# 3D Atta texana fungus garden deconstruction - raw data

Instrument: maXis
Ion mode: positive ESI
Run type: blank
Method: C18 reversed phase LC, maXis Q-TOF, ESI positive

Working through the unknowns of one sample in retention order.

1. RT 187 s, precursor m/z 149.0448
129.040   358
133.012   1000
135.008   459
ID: Ion formula probably C6H13S2+. Some main peaks are unassigned, so the spectrum may be mixed.

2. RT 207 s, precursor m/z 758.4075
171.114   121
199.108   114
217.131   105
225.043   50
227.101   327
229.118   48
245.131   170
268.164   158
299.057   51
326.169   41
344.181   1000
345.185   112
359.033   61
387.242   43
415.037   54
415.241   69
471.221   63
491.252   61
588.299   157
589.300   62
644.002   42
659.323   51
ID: Likely formula C37H55N7O10 ([M+H]+, ion C37H56N7O10+). Confidence 0.85.
Candidates for C37H55N7O10 [M+H]+, with the chance of each: CC(NC(=O)C(N)C(C)C)C(=O)N1CCCC1C(=O)NC(Cc1ccccc1)C(=O)N1CCCC1C(=O)NC(CCC(=O)O)C(=O)NC(C(=O)O)C(C)C (in silico) (0.22); something else (0.78)
Peaks: 199.108 = C9H15N2O3+; 227.101 = C8H13N5O3+•; 229.118 = C10H17N2O4+; 387.242 = C26H31N2O+

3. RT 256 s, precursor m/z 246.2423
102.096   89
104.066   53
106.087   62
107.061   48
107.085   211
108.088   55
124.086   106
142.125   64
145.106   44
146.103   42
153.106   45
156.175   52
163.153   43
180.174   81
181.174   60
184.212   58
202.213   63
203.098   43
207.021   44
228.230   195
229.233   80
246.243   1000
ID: Composition C14H32NO2+; not identified further.
